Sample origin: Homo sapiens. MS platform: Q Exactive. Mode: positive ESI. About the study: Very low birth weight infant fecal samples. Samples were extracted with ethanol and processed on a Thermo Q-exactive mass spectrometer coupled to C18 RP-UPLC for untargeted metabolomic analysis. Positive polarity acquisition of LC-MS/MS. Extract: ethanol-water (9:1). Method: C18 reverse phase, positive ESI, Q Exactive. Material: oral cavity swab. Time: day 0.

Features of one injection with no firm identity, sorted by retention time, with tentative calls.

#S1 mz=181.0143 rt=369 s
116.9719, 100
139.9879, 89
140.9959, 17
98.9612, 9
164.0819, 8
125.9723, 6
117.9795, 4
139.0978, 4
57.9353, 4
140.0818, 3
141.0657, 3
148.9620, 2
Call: Reads as inorganic or metal-containing ion. (p = 0.80)

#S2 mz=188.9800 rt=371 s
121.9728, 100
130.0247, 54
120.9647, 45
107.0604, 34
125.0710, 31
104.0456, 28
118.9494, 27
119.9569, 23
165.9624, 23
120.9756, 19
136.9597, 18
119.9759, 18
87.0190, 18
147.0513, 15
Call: Reads as inorganic or metal-containing ion. (p = 0.80)

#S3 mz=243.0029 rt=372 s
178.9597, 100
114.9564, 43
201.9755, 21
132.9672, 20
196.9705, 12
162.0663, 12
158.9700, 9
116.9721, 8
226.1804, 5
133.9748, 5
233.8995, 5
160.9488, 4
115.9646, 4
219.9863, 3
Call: Reads as inorganic or metal-containing ion. (p = 0.80)

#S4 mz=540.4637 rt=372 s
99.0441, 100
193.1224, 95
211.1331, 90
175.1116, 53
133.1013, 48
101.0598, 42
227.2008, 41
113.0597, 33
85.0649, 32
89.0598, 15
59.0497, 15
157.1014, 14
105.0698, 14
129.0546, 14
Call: Tentative composition C32H62NO5+. (p = 0.58).
Peak assignments: 227.2008: C14H27O2+; 211.1331: C12H19O3+; 193.1224: C12H17O2+; 175.1116: C12H15O+; 157.1014: C12H13+; 133.1013: C10H13+; 129.0546: C6H9O3+; 113.0597: C6H9O2+; 105.0698: C8H9+; 101.0598: C5H9O2+; 99.0441: C5H7O2+; 85.0649: C5H9O+; 59.0497: C3H7O+

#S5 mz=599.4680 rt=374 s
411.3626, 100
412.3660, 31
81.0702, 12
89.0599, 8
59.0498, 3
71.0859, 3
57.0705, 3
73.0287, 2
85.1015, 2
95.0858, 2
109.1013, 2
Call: Ion C38H63O5+, likely [M+H]+ of C38H62O5; structure open. Class: Steroids and steroid derivatives. (p = 0.78).
Peak assignments: 411.3626: C29H47O+; 81.0702: C6H9+
Ranked candidates for C38H62O5 [M+H]+: CCC(CCC(C)C1CCC2C3C(=O)C=C4CC(OC(=O)CCCCCCCC(=O)O)CCC4(C)C3CCC12C)C(C)C (in silico): 13%; CCCCCCCCCCCCC=CC12C(=O)OC3(C)OC4(C)OC(=O)C(=CC1CCCCCCCCCCCC)C4C32: 6%; other: 81%

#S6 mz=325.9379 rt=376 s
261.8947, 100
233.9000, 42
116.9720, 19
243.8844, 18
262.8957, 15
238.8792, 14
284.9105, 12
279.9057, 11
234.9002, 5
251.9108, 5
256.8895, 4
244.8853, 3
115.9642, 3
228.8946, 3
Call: Reads as inorganic or metal-containing ion. (p = 0.80)

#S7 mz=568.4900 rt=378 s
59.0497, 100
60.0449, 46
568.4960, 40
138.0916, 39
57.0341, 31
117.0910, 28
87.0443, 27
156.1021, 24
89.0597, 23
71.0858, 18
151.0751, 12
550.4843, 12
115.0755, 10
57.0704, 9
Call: Tentative composition C34H66NO5+. The call may need more than this one scan. (p = 0.63).
Peak assignments: 568.4960: precursor; 550.4843: C34H64NO4+ (H2O lost); 156.1021: C8H14NO2+; 151.0751: C9H11O2+; 138.0916: C8H12NO+; 117.0910: C6H13O2+; 115.0755: C6H11O2+; 87.0443: C4H7O2+; 71.0858: C5H11+; 60.0449: C2H6NO+; 59.0497: C3H7O+; 57.0704: C4H9+; 57.0341: C3H5O+
Ranked candidates for C34H65NO5 [M+H]+: CC(C)CCCCCCCCCCCC(=O)OC(CCCCCCCCCCCC(C)C)CC(=O)NCC(=O)O: 26%; other: 74%

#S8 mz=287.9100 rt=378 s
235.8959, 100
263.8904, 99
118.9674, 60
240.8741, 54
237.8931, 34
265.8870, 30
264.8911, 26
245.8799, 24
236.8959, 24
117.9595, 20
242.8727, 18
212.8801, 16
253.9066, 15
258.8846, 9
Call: Reads as inorganic or metal-containing ion. (p = 0.80)

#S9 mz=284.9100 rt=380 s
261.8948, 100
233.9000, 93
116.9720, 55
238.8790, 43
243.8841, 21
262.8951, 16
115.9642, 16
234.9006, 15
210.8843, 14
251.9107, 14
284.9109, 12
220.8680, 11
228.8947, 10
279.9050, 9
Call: Reads as inorganic or metal-containing ion. (p = 0.80)

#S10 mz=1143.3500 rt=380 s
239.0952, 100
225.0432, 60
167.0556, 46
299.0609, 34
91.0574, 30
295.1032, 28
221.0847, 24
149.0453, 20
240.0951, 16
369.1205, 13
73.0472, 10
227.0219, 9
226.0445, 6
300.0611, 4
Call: Reads as siloxane background ion. (p = 0.95)

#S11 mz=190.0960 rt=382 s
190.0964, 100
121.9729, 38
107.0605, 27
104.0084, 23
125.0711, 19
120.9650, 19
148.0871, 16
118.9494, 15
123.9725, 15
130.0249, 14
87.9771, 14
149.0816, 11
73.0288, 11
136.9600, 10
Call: Small ions: 125.0711 C6H9N2O+, 107.0605 C6H7N2+. No formula scored well. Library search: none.

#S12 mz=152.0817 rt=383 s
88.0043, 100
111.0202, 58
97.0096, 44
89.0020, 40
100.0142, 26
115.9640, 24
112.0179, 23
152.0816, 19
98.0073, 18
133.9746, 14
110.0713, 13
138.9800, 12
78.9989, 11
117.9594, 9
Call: Tentative composition C7H10N3O+. A better scan would help confirm this. Some main peaks are unassigned, so the spectrum may be mixed.

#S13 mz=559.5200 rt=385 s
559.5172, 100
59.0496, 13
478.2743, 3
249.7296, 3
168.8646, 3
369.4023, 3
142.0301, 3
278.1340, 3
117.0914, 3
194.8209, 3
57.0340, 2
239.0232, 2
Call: Tentative composition C36H67N2O2+. A better scan would help confirm this.

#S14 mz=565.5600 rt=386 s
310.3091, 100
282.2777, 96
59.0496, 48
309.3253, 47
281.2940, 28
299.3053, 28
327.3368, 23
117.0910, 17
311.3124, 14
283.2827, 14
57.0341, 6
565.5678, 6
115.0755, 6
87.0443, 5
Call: Small ions: 115.0755 C6H11O2+, 87.0443 C4H7O2+, 59.0496 C3H7O+, 57.0341 C3H5O+. No formula scored well. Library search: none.

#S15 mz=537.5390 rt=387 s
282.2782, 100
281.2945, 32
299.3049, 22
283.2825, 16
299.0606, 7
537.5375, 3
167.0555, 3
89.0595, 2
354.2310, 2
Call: Tentatively N-[2-(hexadecanoylamino)ethyl]hexadecanamide, CCCCCCCCCCCCCCCC(=O)NCCNC(=O)CCCCCCCCCCCCCCC or a related isomer (C34H68N2O2, [M+H]+). (p = 0.67).
Peak assignments: 537.5375: precursor; 299.3049: C18H39N2O+; 282.2782: C18H36NO+; 281.2945: C18H37N2+
Ranked candidates for C34H68N2O2 [M+H]+: N-[2-(hexadecanoylamino)ethyl]hexadecanamide, CCCCCCCCCCCCCCCC(=O)NCCNC(=O)CCCCCCCCCCCCCCC: 67%; other: 33%
